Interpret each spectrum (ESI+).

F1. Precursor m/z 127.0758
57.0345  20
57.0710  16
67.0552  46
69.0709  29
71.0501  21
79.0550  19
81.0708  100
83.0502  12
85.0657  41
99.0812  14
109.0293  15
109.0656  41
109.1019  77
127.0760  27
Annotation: Ion C7H11O2+, likely [M+H]+ of C7H10O2; structure open. It comes off at 15.4 min.
Fragment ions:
  57.0345 C3H5O+ loss of C4H6O
  57.0710 C4H9+ loss of C3H2O2
  67.0552 C5H7+ loss of C2H4O2
  69.0709 C5H9+ loss of C2H2O2
  71.0501 C4H7O+ loss of C3H4O
  79.0550 C6H7+ loss of CH4O2
  81.0708 C6H9+ loss of CH2O2
  83.0502 C5H7O+ loss of C2H4O
  85.0657 C5H9O+ loss of C2H2O
  99.0812 C6H11O+ loss of CO
  109.0656 C7H9O+ loss of H2O
  127.0760 C7H11O2+ (precursor)

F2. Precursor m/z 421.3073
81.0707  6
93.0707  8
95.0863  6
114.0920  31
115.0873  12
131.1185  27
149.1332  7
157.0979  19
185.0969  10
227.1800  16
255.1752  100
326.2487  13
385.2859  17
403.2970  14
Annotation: Ion C24H41N2O4+, likely [M+H]+ of C24H40N2O4; structure open. This scan alone may not settle the call. It comes off at 15.5 min.
Fragment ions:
  81.0707 C6H9+
  93.0707 C7H9+
  95.0863 C7H11+
  114.0920 C6H12NO+
  115.0873 C5H11N2O+
  131.1185 C6H15N2O+
  149.1332 C11H17+
  157.0979 C7H13N2O2+
  185.0969 C13H13O+
  227.1800 C17H23+
  326.2487 C22H32NO+ loss of C2H9NO3
  385.2859 C24H37N2O2+ loss of 2 H2O
  403.2970 C24H39N2O3+ loss of H2O

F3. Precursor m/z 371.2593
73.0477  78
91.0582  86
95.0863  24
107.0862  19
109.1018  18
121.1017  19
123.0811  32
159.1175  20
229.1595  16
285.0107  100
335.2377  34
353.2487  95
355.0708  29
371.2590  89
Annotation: Ion C24H35O3+, likely [M+H-2H2O]+ of C24H38O5; structure open. Class: Steroids and steroid derivatives. It comes off at 15.6 min.
Fragment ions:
  95.0863 C7H11+
  107.0862 C8H11+
  109.1018 C8H13+
  121.1017 C9H13+
  123.0811 C8H11O+
  159.1175 C12H15+
  229.1595 C16H21O+
  335.2377 C24H31O+ loss of 2 H2O
  353.2487 C24H33O2+ loss of H2O
  371.2590 C24H35O3+ (precursor)

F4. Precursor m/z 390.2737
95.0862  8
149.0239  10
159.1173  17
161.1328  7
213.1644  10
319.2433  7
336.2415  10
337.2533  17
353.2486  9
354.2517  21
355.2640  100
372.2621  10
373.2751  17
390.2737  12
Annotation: The ion is C24H37O4+. What was isolated is the M+1 isotope of that ion. It comes off at 15.6 min.

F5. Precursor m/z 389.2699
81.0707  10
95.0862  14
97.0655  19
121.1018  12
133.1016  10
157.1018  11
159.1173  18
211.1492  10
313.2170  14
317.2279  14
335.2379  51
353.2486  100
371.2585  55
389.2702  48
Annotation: [M+H]+ of C24H36O4; probably 7alpha-hydroxy-3-oxochol-4-en-24-oate, CC(CCC(=O)O)C1CCC2C3C(O)CC4=CC(=O)CCC4(C)C3CCC12C or a near isomer. It comes off at 15.6 min.
Fragment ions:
  81.0707 C6H9+
  95.0862 C7H11+
  97.0655 C6H9O+
  121.1018 C9H13+
  133.1016 C10H13+
  157.1018 C12H13+
  159.1173 C12H15+
  211.1492 C16H19+
  313.2170 C21H29O2+ loss of C3H8O2
  317.2279 C24H29+ loss of H8O4
  335.2379 C24H31O+ loss of 3 H2O
  353.2486 C24H33O2+ loss of 2 H2O
  371.2585 C24H35O3+ loss of H2O
  389.2702 C24H37O4+ (precursor)
Chance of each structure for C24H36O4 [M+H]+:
  0.43 7alpha-hydroxy-3-oxochol-4-en-24-oate, CC(CCC(=O)O)C1CCC2C3C(O)CC4=CC(=O)CCC4(C)C3CCC12C
  0.05 6beta-Hydroxy-3-oxochol-4-en-24-oic Acid, CC(CCC(=O)O)C1CCC2C3CC(O)C4=CC(=O)CCC4(C)C3CCC12C
  0.04 CC(CCC(=O)O)C1CCC2C3CCC4=CC(=O)CCC4(C)C3(O)CCC12C
  0.48 not listed

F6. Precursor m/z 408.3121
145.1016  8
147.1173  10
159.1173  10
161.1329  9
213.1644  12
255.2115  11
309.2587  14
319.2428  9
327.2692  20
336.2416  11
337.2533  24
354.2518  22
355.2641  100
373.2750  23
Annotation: Tentatively 7alpha-hydroxy-3-oxo-5beta-cholan-24-oate, CC(CCC(=O)O)C1CCC2C3C(O)CC4CC(=O)CCC4(C)C3CCC12C or a related isomer (C24H38O4, [M+NH4]+). Class: Steroids and steroid derivatives. It comes off at 15.6 min.
Fragment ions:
  145.1016 C11H13+
  147.1173 C11H15+
  159.1173 C12H15+
  161.1329 C12H17+
  213.1644 C16H21+
  309.2587 C23H33+ loss of CH9NO4
  319.2428 C24H31+ loss of H11NO4
  327.2692 C23H35O+ loss of CH7NO3
  337.2533 C24H33O+ loss of H9NO3
  355.2641 C24H35O2+ loss of 2 H2O + NH3
  373.2750 C24H37O3+ loss of H2O + NH3
Chance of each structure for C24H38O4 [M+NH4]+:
  0.30 Apocholic acid, CC(CCC(=O)O)C1CCC2=C3CCC4CC(O)CCC4(C)C3CC(O)C21C
  0.12 7alpha-hydroxy-3-oxo-5beta-cholan-24-oate, CC(CCC(=O)O)C1CCC2C3C(O)CC4CC(=O)CCC4(C)C3CCC12C
  0.58 not listed

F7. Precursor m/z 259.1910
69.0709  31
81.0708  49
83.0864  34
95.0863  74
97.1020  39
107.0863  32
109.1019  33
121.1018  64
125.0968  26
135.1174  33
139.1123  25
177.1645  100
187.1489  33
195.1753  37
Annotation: [M+H]+ of C14H26O4; probably Tetradecanedioic acid, O=C(O)CCCCCCCCCCCCC(=O)O or a near isomer. Class: Fatty Acyls. It comes off at 15.6 min.
Fragment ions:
  69.0709 C5H9+
  81.0708 C6H9+
  83.0864 C6H11+
  95.0863 C7H11+
  97.1020 C7H13+
  107.0863 C8H11+
  109.1019 C8H13+
  121.1018 C9H13+
  125.0968 C8H13O+
  135.1174 C10H15+
  139.1123 C9H15O+
  177.1645 C13H21+ loss of CH6O4
  187.1489 C14H19+ loss of H8O4
  195.1753 C13H23O+ loss of CH2O2 + H2O
Chance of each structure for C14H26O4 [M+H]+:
  0.71 Tetradecanedioic acid, O=C(O)CCCCCCCCCCCCC(=O)O
  0.29 not listed

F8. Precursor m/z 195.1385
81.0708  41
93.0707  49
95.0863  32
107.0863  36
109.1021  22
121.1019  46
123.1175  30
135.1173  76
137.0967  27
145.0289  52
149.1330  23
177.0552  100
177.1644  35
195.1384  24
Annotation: The ion is C12H19O2+. It comes off at 15.6 min.
Fragment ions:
  81.0708 C6H9+
  93.0707 C7H9+
  95.0863 C7H11+
  107.0863 C8H11+ loss of C4H8O2
  109.1021 C8H13+ loss of C4H6O2
  121.1019 C9H13+ loss of C3H6O2
  123.1175 C9H15+ loss of C3H4O2
  135.1173 C10H15+ loss of C2H4O2
  137.0967 C9H13O+ loss of C3H6O
  149.1330 C11H17+ loss of CH2O2
  195.1384 C12H19O2+ (precursor)

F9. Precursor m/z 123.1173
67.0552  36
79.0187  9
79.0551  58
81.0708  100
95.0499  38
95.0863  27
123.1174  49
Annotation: The ion is C9H15+. This scan alone may not settle the call. It comes off at 15.7 min.
Fragment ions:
  67.0552 C5H7+ loss of C4H8
  79.0551 C6H7+ loss of C3H8
  81.0708 C6H9+ loss of C3H6
  95.0863 C7H11+ loss of C2H4
  123.1174 C9H15+ (precursor)

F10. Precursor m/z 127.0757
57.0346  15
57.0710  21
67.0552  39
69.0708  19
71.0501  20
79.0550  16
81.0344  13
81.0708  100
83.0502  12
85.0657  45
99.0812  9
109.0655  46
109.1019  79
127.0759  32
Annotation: Ion C7H11O2+, likely [M+H]+ of C7H10O2; structure open. It comes off at 15.7 min.
Fragment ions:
  57.0346 C3H5O+ loss of C4H6O
  57.0710 C4H9+ loss of C3H2O2
  67.0552 C5H7+ loss of C2H4O2
  69.0708 C5H9+ loss of C2H2O2
  71.0501 C4H7O+ loss of C3H4O
  79.0550 C6H7+ loss of CH4O2
  81.0344 C5H5O+ loss of C2H6O
  81.0708 C6H9+ loss of CH2O2
  83.0502 C5H7O+ loss of C2H4O
  85.0657 C5H9O+ loss of C2H2O
  99.0812 C6H11O+ loss of CO
  109.0655 C7H9O+ loss of H2O
  127.0759 C7H11O2+ (precursor)

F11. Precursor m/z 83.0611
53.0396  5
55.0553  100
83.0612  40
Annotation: Ion C4H7N2+, likely [M+H]+ of C4H6N2; structure open. It comes off at 15.7 min.

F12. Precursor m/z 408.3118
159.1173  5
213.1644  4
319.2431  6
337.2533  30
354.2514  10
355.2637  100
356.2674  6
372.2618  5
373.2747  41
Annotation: Tentatively 7alpha-hydroxy-3-oxo-5beta-cholan-24-oate, CC(CCC(=O)O)C1CCC2C3C(O)CC4CC(=O)CCC4(C)C3CCC12C or a related isomer (C24H38O4, [M+NH4]+). Class: Steroids and steroid derivatives. It comes off at 15.9 min.
Fragment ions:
  159.1173 C12H15+
  213.1644 C16H21+
  319.2431 C24H31+ loss of H11NO4
  337.2533 C24H33O+ loss of H9NO3
  355.2637 C24H35O2+ loss of 2 H2O + NH3
  373.2747 C24H37O3+ loss of H2O + NH3
Chance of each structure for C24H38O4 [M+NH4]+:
  0.30 Apocholic acid, CC(CCC(=O)O)C1CCC2=C3CCC4CC(O)CCC4(C)C3CC(O)C21C
  0.12 7alpha-hydroxy-3-oxo-5beta-cholan-24-oate, CC(CCC(=O)O)C1CCC2C3C(O)CC4CC(=O)CCC4(C)C3CCC12C
  0.58 not listed

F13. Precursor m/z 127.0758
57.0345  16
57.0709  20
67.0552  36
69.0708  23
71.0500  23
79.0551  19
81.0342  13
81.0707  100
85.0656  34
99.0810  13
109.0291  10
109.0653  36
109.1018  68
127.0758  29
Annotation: Ion C7H11O2+, likely [M+H]+ of C7H10O2; structure open. It comes off at 16.0 min.
Fragment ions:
  57.0345 C3H5O+ loss of C4H6O
  57.0709 C4H9+ loss of C3H2O2
  67.0552 C5H7+ loss of C2H4O2
  69.0708 C5H9+ loss of C2H2O2
  71.0500 C4H7O+ loss of C3H4O
  79.0551 C6H7+ loss of CH4O2
  81.0342 C5H5O+ loss of C2H6O
  81.0707 C6H9+ loss of CH2O2
  85.0656 C5H9O+ loss of C2H2O
  99.0810 C6H11O+ loss of CO
  109.0653 C7H9O+ loss of H2O
  127.0758 C7H11O2+ (precursor)

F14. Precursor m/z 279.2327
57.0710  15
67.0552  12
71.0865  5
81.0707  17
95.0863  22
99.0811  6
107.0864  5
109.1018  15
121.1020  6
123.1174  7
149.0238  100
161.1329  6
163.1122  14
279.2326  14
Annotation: The ion is C18H31O2+. It comes off at 16.0 min.

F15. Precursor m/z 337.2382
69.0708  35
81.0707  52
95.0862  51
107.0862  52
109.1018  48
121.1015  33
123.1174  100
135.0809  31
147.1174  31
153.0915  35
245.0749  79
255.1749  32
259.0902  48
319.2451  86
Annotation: Ion C20H33O4+, likely [M+H]+ of C20H32O4; structure open. It comes off at 16.1 min.
Fragment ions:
  69.0708 C5H9+
  81.0707 C6H9+
  95.0862 C7H11+
  107.0862 C8H11+
  109.1018 C8H13+
  121.1015 C9H13+
  123.1174 C9H15+
  135.0809 C9H11O+
  147.1174 C11H15+
  153.0915 C9H13O2+
  255.1749 C18H23O+ loss of C2H10O3

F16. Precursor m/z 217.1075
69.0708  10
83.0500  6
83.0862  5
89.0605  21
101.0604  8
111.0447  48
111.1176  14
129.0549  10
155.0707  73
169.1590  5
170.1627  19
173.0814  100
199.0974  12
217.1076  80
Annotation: [M+H]+ of C10H16O5; best candidate, uncertain: Lactone G (AA-DEG), O=C1CCCCC(=O)OCCOCCO1. It comes off at 16.1 min.
Fragment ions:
  69.0708 C5H9+
  83.0500 C5H7O+
  83.0862 C6H11+
  89.0605 C4H9O2+
  101.0604 C5H9O2+
  111.0447 C6H7O2+
  111.1176 C8H15+
  129.0549 C6H9O3+ loss of C4H8O2
  155.0707 C8H11O3+ loss of C2H6O2
  173.0814 C8H13O4+ loss of C2H4O
  199.0974 C10H15O4+ loss of H2O
  217.1076 C10H17O5+ (precursor)
Chance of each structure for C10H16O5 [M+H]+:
  0.60 Lactone G (AA-DEG), O=C1CCCCC(=O)OCCOCCO1
  0.40 not listed

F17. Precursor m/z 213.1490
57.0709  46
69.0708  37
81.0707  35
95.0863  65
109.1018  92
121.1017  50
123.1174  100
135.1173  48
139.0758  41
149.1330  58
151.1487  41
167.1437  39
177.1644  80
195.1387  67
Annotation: Ion C12H21O3+, likely [M+H]+ of C12H20O3; structure open. It comes off at 16.2 min.
Fragment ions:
  57.0709 C4H9+
  69.0708 C5H9+
  81.0707 C6H9+
  95.0863 C7H11+
  109.1018 C8H13+
  121.1017 C9H13+ loss of C3H8O3
  123.1174 C9H15+ loss of C3H6O3
  135.1173 C10H15+ loss of C2H6O3
  139.0758 C8H11O2+ loss of C4H10O
  149.1330 C11H17+ loss of CH2O2 + H2O
  151.1487 C11H19+ loss of CH2O3
  167.1437 C11H19O+ loss of CH2O2
  195.1387 C12H19O2+ loss of H2O

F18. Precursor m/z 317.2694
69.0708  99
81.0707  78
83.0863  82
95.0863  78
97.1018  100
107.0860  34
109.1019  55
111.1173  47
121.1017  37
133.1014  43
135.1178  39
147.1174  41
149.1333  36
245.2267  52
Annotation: [M+H]+ of C18H36O4; probably 9,10-Dihydroxystearic acid, CCCCCCCCC(O)C(O)CCCCCCCC(=O)O or a near isomer. It comes off at 16.2 min.
Fragment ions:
  69.0708 C5H9+
  81.0707 C6H9+
  83.0863 C6H11+
  95.0863 C7H11+
  97.1018 C7H13+
  107.0860 C8H11+
  109.1019 C8H13+
  111.1173 C8H15+
  121.1017 C9H13+
  133.1014 C10H13+
  135.1178 C10H15+
  147.1174 C11H15+
  149.1333 C11H17+
  245.2267 C18H29+ loss of H8O4

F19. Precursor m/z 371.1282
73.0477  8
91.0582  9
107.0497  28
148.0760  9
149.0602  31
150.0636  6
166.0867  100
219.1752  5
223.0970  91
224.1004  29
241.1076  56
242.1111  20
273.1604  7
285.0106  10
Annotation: Formula candidates: C16H23N2O6S+, score 0.45. By mass alone: 107.0497 C7H7O+. It comes off at 16.2 min.

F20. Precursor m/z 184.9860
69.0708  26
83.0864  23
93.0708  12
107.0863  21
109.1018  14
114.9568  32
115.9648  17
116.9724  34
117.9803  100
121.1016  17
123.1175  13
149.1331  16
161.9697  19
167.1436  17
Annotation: Unassigned. It comes off at 16.2 min.

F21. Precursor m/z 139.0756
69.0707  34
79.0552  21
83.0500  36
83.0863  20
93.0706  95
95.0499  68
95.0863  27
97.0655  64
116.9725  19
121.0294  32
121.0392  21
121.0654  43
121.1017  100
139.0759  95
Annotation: Ion C8H11O2+, likely [M+H]+ of C8H10O2; structure open. It comes off at 16.2 min.
Fragment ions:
  69.0707 C5H9+ loss of C3H2O2
  79.0552 C6H7+ loss of C2H4O2
  83.0500 C5H7O+ loss of C3H4O
  83.0863 C6H11+ loss of C2O2
  93.0706 C7H9+ loss of CH2O2
  95.0499 C6H7O+ loss of C2H4O
  95.0863 C7H11+ loss of CO2
  97.0655 C6H9O+ loss of C2H2O
  121.0654 C8H9O+ loss of H2O
  139.0759 C8H11O2+ (precursor)

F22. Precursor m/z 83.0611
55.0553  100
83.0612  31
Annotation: Ion C4H7N2+, likely [M+H]+ of C4H6N2; structure open. It comes off at 16.3 min.

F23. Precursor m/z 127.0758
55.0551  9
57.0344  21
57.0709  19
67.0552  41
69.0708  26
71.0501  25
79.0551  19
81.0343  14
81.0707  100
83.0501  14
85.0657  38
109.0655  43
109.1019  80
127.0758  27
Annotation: Ion C7H11O2+, likely [M+H]+ of C7H10O2; structure open. It comes off at 16.3 min.
Fragment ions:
  55.0551 C4H7+ loss of C3H4O2
  57.0344 C3H5O+ loss of C4H6O
  57.0709 C4H9+ loss of C3H2O2
  67.0552 C5H7+ loss of C2H4O2
  69.0708 C5H9+ loss of C2H2O2
  71.0501 C4H7O+ loss of C3H4O
  79.0551 C6H7+ loss of CH4O2
  81.0343 C5H5O+ loss of C2H6O
  81.0707 C6H9+ loss of CH2O2
  83.0501 C5H7O+ loss of C2H4O
  85.0657 C5H9O+ loss of C2H2O
  109.0655 C7H9O+ loss of H2O
  127.0758 C7H11O2+ (precursor)

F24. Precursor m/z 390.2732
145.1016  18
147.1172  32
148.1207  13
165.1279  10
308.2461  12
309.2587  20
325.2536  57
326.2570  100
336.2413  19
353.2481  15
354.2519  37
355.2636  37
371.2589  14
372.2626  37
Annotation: The ion is C24H37O4+. What was isolated is the M+1 isotope of that ion. It comes off at 16.3 min.

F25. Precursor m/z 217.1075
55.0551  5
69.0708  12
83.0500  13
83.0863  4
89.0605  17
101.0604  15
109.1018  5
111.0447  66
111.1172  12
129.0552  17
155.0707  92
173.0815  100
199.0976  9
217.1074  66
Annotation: [M+H]+ of C10H16O5; best candidate, uncertain: Lactone G (AA-DEG), O=C1CCCCC(=O)OCCOCCO1. It comes off at 16.4 min.
Fragment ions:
  55.0551 C4H7+
  69.0708 C5H9+
  83.0500 C5H7O+
  83.0863 C6H11+
  89.0605 C4H9O2+
  101.0604 C5H9O2+
  109.1018 C8H13+
  111.0447 C6H7O2+
  111.1172 C8H15+
  129.0552 C6H9O3+ loss of C4H8O2
  155.0707 C8H11O3+ loss of C2H6O2
  173.0815 C8H13O4+ loss of C2H4O
  199.0976 C10H15O4+ loss of H2O
  217.1074 C10H17O5+ (precursor)
Chance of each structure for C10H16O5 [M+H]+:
  0.61 Lactone G (AA-DEG), O=C1CCCCC(=O)OCCOCCO1
  0.39 not listed

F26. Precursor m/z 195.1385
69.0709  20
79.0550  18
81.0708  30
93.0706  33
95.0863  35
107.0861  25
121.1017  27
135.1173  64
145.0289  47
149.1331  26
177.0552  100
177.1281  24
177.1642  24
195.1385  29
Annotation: The ion is C12H19O2+. It comes off at 16.5 min.
Fragment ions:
  69.0709 C5H9+
  79.0550 C6H7+
  81.0708 C6H9+
  93.0706 C7H9+
  95.0863 C7H11+
  107.0861 C8H11+ loss of C4H8O2
  121.1017 C9H13+ loss of C3H6O2
  135.1173 C10H15+ loss of C2H4O2
  149.1331 C11H17+ loss of CH2O2
  177.1281 C12H17O+ loss of H2O
  195.1385 C12H19O2+ (precursor)

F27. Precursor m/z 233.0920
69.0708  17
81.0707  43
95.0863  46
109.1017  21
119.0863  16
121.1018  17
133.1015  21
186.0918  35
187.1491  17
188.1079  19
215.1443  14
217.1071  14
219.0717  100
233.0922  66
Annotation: The ion is C8H19NaO4P+. Another ion of the same compound would help confirm this. Much of the strong signal is not assigned to this ion. It comes off at 16.5 min.

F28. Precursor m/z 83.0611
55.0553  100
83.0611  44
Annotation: Ion C4H7N2+, likely [M+H]+ of C4H6N2; structure open. It comes off at 16.5 min.

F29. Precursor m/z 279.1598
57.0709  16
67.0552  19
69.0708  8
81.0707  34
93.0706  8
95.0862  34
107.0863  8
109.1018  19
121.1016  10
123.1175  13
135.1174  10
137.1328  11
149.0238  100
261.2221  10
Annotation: Tentatively Dibutyl phthalate, CCCCOC(=O)c1ccccc1C(=O)OCCCC or a related isomer (C16H22O4, [M+H]+). It comes off at 16.6 min.
Fragment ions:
  57.0709 C4H9+
  67.0552 C5H7+
  69.0708 C5H9+
  81.0707 C6H9+
  93.0706 C7H9+
  95.0862 C7H11+
  107.0863 C8H11+
  109.1018 C8H13+
  121.1016 C9H13+
  123.1175 C9H15+
  135.1174 C10H15+
  137.1328 C10H17+
  149.0238 C8H5O3+
Chance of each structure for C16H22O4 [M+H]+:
  0.65 Dibutyl phthalate, CCCCOC(=O)c1ccccc1C(=O)OCCCC
  0.06 Diisobutyl phthalate, CC(C)COC(=O)c1ccccc1C(=O)OCC(C)C
  0.29 not listed

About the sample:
Organism or sample type: Mus musculus
Acquired on: Q-Exactive
Study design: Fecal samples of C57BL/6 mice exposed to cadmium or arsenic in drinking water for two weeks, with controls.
Strain: C57BL/6
Method: nanoLC Q-Exactive positive DDA
Time: 2 weeks exposure
Material: feces
Medium: drinking water
Data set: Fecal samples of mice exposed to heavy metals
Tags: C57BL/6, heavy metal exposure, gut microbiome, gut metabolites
